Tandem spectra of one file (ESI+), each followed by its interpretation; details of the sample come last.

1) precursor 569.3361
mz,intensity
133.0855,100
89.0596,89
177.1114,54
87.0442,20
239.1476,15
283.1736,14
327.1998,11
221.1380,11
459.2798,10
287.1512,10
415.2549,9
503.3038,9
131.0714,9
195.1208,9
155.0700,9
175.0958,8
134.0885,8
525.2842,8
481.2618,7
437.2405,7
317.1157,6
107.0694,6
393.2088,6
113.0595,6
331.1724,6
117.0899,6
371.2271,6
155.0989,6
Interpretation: Small ions: 155.0700 C8H11O3+, 133.0855 C6H13O3+, 113.0595 C6H9O2+, 107.0694 C4H11O3+, 89.0596 C4H9O2+, 87.0442 C4H7O2+. Retention 221 s.

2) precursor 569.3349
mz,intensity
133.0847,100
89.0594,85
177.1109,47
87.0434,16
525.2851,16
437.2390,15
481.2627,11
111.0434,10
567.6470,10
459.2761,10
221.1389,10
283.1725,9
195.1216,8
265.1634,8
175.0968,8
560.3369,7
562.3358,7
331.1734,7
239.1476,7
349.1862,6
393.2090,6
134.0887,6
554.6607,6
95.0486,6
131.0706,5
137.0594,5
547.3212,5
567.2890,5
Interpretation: Small ions: 89.0594 C4H9O2+, 87.0434 C4H7O2+. Retention 219 s.

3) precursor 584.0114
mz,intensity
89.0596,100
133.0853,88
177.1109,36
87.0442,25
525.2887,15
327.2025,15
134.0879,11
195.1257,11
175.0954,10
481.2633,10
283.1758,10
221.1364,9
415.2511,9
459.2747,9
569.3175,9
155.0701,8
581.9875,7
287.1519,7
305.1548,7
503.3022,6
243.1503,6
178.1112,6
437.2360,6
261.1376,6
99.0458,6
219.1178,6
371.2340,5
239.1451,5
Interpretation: Small ions: 155.0701 C8H11O3+, 133.0853 C6H13O3+, 89.0596 C4H9O2+, 87.0442 C4H7O2+. Retention 222 s.

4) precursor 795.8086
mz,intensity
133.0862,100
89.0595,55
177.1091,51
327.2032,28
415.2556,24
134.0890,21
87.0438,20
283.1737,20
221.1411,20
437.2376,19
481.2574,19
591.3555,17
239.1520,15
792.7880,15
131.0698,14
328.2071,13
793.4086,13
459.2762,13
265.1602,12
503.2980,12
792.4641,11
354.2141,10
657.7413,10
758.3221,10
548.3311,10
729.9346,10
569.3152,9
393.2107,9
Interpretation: Small ions: 133.0862 C6H13O3+, 131.0698 C6H11O3+, 89.0595 C4H9O2+, 87.0438 C4H7O2+. Retention 226 s.

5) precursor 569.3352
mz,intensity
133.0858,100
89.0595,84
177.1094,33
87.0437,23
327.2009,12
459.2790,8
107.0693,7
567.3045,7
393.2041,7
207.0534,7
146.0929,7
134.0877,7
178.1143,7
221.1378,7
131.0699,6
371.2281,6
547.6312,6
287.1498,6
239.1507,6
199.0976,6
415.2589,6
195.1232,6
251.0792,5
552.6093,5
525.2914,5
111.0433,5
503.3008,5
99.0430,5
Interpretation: Small ions: 133.0858 C6H13O3+, 131.0699 C6H11O3+, 107.0693 C4H11O3+, 89.0595 C4H9O2+, 87.0437 C4H7O2+. Retention 218 s.

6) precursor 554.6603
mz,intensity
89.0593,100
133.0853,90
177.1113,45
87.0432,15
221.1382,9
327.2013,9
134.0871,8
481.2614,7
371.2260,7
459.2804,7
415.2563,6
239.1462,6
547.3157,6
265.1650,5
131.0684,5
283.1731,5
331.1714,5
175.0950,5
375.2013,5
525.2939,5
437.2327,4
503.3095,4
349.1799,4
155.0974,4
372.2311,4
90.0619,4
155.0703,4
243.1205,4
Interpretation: Small ions: 89.0593 C4H9O2+, 87.0432 C4H7O2+. Retention 219 s.

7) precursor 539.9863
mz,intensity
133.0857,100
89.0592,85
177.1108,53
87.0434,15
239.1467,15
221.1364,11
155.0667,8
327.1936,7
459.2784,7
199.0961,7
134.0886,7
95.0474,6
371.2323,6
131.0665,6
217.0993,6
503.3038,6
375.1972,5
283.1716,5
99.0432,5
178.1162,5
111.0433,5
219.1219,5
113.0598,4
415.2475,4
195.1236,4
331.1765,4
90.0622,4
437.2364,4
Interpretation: Small ions: 133.0857 C6H13O3+, 89.0592 C4H9O2+, 87.0434 C4H7O2+. Retention 219 s.

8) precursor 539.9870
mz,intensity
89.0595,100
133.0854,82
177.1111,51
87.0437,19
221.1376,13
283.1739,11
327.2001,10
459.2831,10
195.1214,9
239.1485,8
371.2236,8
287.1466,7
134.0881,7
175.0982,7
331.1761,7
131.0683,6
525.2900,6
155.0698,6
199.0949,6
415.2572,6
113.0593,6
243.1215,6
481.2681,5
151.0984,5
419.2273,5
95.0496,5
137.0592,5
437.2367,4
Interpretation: Small ions: 155.0698 C8H11O3+, 133.0854 C6H13O3+, 113.0593 C6H9O2+, 89.0595 C4H9O2+, 87.0437 C4H7O2+. Retention 218 s.

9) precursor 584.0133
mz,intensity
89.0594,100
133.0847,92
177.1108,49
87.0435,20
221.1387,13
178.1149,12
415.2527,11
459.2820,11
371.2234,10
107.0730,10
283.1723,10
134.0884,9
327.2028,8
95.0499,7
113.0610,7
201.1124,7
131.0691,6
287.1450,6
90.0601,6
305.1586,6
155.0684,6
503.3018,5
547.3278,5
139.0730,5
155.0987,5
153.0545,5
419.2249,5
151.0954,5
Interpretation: Small ions: 89.0594 C4H9O2+, 87.0435 C4H7O2+. Retention 223 s.

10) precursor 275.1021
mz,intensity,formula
275.1017,100,precursor
257.0916,60,C14H13N2O3+ (loss of H2O)
229.0966,14,C13H13N2O2+ (loss of CH2O2)
258.0933,11,
122.0591,4,C7H8NO+ (loss of C7H7NO3)
173.1061,3,C11H13N2+ (loss of C3H2O4)
184.0771,2,
186.0896,2,
213.1024,2,
Interpretation: C14H15N2O4+; most likely C14H14N2O4 as [M+H]+. No structure assigned. Confidence 0.87. Retention 228 s.

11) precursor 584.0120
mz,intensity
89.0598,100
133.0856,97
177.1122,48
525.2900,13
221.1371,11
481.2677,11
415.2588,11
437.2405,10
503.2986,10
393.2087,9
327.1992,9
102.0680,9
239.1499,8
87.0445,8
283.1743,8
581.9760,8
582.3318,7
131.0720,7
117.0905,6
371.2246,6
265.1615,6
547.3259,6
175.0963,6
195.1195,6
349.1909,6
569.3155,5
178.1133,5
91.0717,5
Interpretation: Small ions: 133.0856 C6H13O3+, 117.0905 C6H13O2+, 89.0598 C4H9O2+, 87.0445 C4H7O2+. Retention 220 s.

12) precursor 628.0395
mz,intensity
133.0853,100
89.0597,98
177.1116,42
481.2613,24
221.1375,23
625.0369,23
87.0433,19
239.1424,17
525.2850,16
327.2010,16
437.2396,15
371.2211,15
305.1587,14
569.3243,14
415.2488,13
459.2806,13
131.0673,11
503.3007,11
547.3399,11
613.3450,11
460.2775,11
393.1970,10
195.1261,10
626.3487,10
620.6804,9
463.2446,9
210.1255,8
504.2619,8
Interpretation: Small ions: 133.0853 C6H13O3+, 89.0597 C4H9O2+, 87.0433 C4H7O2+. Retention 226 s.

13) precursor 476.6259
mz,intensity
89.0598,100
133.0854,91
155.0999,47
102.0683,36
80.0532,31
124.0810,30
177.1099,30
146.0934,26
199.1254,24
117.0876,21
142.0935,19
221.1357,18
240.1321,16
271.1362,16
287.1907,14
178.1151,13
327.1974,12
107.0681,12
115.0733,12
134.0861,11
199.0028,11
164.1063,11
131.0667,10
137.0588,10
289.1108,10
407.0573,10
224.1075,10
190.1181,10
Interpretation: Small ions: 164.1063 C10H14NO+, 133.0854 C6H13O3+, 89.0598 C4H9O2+. Retention 226 s.

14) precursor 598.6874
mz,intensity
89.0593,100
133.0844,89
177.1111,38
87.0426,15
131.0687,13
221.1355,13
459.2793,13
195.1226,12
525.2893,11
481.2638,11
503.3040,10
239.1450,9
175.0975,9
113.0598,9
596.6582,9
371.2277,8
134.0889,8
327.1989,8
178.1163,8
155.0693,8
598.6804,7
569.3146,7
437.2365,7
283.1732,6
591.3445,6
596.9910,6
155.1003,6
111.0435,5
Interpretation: Small ions: 113.0598 C6H9O2+, 89.0593 C4H9O2+. Retention 222 s.

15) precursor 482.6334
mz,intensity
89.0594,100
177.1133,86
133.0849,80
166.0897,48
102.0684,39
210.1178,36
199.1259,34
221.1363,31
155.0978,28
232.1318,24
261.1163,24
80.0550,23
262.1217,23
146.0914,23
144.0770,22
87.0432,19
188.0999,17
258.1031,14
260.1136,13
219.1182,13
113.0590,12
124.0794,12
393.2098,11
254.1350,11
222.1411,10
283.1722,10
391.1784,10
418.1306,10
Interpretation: Small ions: 146.0914 C5H12N3O2+, 89.0594 C4H9O2+, 87.0432 C4H7O2+. Retention 225 s.

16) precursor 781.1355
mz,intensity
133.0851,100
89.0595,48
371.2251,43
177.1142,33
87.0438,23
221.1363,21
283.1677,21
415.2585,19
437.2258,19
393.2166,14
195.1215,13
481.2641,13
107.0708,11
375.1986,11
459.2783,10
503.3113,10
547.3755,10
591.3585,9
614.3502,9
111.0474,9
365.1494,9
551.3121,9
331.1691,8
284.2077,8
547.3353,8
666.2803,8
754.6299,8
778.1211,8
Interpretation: Small ions: 89.0595 C4H9O2+, 87.0438 C4H7O2+. Retention 226 s.

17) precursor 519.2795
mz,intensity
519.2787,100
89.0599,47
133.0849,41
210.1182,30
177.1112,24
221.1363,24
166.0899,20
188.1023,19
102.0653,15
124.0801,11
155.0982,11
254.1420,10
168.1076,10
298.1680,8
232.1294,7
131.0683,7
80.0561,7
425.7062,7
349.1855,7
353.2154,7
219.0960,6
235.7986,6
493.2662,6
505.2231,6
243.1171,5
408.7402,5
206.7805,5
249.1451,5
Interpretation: Best ion formula, uncertain: C25H43O11+. A better scan would help confirm this. Retention 228 s.

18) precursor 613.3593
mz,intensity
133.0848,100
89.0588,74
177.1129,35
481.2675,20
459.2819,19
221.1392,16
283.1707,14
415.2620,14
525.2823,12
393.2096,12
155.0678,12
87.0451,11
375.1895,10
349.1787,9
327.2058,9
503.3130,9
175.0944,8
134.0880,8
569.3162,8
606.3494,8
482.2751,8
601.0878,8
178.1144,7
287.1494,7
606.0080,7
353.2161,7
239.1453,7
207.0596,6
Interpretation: Small ions: 89.0588 C4H9O2+. Retention 225 s.

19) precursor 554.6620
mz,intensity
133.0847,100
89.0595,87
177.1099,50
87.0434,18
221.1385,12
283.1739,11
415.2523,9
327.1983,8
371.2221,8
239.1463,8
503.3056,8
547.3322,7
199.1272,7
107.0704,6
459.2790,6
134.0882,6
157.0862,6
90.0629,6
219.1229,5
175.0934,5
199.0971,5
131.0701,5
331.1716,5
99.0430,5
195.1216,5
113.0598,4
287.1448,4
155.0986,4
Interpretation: Small ions: 131.0701 C6H11O3+, 107.0704 C4H11O3+, 89.0595 C4H9O2+, 87.0434 C4H7O2+. Retention 220 s.

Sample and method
Organism: Homo sapiens
Acquired on: maXis
Study design: Untargeted LC-MS/MS metabolomics of fecal swab samples from a large citizen-science human gut cohort.
Material: feces
Clinical group: unhealthy (not otherwise specified)
Extract: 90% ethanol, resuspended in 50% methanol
Study: AmericanGut3K dataset
